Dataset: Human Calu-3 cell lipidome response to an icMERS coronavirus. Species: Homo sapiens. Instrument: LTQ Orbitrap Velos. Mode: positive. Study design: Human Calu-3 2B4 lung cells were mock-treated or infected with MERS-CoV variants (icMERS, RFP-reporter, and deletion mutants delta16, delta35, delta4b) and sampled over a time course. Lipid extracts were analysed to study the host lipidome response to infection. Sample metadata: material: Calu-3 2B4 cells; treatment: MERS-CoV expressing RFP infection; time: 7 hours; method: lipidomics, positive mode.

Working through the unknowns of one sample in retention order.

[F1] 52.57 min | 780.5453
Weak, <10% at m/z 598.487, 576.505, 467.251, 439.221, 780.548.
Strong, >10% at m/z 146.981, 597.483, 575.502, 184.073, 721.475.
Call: Likely formula C42H80NO8P ([M+Na]+, ion C42H80NNaO8P+).

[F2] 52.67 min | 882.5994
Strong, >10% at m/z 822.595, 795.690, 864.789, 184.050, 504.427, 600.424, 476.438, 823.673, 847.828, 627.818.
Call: Best ion formula, uncertain: C45H89NO13P+. Another ion of the same compound would help confirm this.

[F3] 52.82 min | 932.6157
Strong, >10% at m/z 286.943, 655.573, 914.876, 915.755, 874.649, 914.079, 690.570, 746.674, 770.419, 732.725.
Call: Best ion formula, uncertain: C49H91NO13P+.

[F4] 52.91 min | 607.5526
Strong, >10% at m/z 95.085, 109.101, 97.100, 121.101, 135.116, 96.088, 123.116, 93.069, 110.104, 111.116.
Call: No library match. Formula candidates: C41H71N2O+ 0.27. Fragments with one fitting formula: 135.116 C10H15+, 121.101 C9H13+, 109.101 C8H13+, 97.100 C7H13+, 95.085 C7H11+.

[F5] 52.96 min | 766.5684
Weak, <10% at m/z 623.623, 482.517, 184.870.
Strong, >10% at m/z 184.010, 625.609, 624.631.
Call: Best ion formula, uncertain: C44H81NO7P+. Much of the strong signal is not assigned to this ion.

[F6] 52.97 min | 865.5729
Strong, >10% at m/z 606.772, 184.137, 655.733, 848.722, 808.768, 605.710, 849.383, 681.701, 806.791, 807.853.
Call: Best ion formula, uncertain: C45H86O13P+. Another ion of the same compound would help confirm this. Much of the strong signal is not assigned to this ion.

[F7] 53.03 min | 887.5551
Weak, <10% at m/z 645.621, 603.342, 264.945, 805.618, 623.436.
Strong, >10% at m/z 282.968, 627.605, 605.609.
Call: Probably PI 36:1, C45H85O13P, as [M+Na]+. A better scan would help confirm this.

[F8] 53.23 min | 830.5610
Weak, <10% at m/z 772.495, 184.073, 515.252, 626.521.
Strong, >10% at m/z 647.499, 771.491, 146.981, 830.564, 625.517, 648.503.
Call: Likely formula C46H82NO8P ([M+Na]+, ion C46H82NNaO8P+).

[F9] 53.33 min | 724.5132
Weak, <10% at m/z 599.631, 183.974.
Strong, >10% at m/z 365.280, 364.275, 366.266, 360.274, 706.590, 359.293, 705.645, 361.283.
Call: Best ion formula, uncertain: C41H73NO7P+. What was isolated is the M+2 isotope of that ion.

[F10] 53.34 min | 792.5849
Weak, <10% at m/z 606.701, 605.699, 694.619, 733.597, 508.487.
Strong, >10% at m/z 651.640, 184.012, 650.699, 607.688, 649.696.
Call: Best ion formula, uncertain: C46H83NO7P+. Much of the strong signal is not assigned to this ion.

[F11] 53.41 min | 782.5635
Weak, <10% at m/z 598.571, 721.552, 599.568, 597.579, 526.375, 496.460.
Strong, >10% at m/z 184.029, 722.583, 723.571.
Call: Probably PC 36:4, C44H80NO8P, as [M+H]+.

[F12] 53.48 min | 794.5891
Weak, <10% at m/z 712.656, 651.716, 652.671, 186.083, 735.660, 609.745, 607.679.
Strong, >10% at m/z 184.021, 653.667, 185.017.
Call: Best ion formula, uncertain: C42H85NO10P+. A better scan would help confirm this.

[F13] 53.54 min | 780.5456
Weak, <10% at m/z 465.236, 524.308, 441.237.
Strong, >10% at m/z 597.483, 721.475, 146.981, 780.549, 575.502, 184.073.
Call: Likely formula C42H80NO8P ([M+Na]+, ion C42H80NNaO8P+).

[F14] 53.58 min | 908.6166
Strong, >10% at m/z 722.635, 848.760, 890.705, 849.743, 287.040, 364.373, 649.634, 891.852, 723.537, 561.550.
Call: Best ion formula, uncertain: C47H91NO13P+.

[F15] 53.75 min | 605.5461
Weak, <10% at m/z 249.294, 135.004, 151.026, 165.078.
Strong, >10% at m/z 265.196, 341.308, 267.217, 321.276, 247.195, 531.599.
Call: Best ion formula, uncertain: C39H73O4+.

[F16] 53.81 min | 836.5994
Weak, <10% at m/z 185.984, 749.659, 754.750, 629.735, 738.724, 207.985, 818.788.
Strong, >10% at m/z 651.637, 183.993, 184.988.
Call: Best ion formula, uncertain: C48H85NO8P+. What was isolated is the M+2 isotope of that ion.

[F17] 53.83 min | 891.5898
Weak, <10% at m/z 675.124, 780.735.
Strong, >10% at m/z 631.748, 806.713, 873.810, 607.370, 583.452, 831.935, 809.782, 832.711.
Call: Best ion formula, uncertain: C47H88O13P+. Another ion of the same compound would help confirm this. Much of the strong signal is not assigned to this ion.

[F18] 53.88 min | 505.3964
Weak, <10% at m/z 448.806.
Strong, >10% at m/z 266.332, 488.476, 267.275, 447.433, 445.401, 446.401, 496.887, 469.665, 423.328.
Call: Best ion formula, uncertain: C30H53N2O4+. A better scan would help confirm this.

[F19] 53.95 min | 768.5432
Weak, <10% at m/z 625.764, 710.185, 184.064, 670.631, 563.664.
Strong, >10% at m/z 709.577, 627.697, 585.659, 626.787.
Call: Best ion formula, uncertain: C41H80NNaO8P+. A better scan would help confirm this.

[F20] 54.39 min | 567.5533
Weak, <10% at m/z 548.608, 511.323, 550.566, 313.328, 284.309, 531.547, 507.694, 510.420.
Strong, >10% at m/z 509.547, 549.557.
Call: Likely inorganic or metal-containing ion. A better scan would help confirm this.

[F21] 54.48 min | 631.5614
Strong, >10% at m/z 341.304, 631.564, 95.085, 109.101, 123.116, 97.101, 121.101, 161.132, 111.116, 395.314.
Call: Likely formula C41H76O5 ([M+H-H2O]+, ion C41H75O4+).

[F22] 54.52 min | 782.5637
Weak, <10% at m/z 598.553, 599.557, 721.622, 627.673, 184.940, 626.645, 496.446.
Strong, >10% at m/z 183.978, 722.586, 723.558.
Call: Probably PC 36:4, C44H80NO8P, as [M+H]+. A better scan would help confirm this.

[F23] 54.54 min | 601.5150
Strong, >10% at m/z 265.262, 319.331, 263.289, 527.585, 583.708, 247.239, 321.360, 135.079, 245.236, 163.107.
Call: Best ion formula, uncertain: C39H69O4+. A better scan would help confirm this. Much of the strong signal is not assigned to this ion.

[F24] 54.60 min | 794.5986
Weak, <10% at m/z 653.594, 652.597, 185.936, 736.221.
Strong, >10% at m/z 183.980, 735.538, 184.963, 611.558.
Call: Likely formula C46H84NO7P ([M+H]+, ion C46H85NO7P+). A better scan would help confirm this.

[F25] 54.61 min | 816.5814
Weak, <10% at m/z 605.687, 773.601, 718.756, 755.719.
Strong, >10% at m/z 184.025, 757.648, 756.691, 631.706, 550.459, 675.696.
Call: Best ion formula, uncertain: C46H84NNaO7P+. Another ion of the same compound would help confirm this. Much of the strong signal is not assigned to this ion.

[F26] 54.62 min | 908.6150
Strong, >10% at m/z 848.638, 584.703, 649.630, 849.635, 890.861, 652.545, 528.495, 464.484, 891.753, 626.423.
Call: Best ion formula, uncertain: C47H91NO13P+. A better scan would help confirm this.

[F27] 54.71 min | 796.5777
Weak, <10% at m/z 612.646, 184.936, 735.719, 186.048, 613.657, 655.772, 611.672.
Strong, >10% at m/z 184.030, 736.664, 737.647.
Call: Best ion formula, uncertain: C45H83NO8P+.

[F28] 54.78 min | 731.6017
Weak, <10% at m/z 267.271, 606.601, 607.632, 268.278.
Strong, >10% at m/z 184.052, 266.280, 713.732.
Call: Best ion formula, uncertain: C41H84N2O6P+. A better scan would help confirm this.

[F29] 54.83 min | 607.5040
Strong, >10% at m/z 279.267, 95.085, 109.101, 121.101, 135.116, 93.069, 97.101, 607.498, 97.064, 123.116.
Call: Best ion formula, uncertain: C41H67O3+.

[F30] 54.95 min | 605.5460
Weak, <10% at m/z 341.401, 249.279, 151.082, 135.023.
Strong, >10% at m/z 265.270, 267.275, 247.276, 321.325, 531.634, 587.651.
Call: Ion formula C39H73O4+; adduct and structure open. A better scan would help confirm this.

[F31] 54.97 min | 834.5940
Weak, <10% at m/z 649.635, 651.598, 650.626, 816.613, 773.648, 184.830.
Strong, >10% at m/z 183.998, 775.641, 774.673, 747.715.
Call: Best ion formula, uncertain: C48H85NO8P+. A better scan would help confirm this. Much of the strong signal is not assigned to this ion.

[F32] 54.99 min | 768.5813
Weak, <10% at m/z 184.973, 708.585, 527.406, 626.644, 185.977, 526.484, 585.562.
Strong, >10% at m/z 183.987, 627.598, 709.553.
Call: Best ion formula, uncertain: C44H83NO7P+. A better scan would help confirm this.

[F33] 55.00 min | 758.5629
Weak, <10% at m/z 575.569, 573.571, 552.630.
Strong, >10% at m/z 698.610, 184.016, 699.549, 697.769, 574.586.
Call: Best ion formula, uncertain: C42H81NO8P+. A better scan would help confirm this. Much of the strong signal is not assigned to this ion.

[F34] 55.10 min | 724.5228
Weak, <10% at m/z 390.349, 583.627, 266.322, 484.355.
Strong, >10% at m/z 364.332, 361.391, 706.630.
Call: Best ion formula, uncertain: C41H75NO7P+. Class: Glycerophospholipids. A better scan would help confirm this.
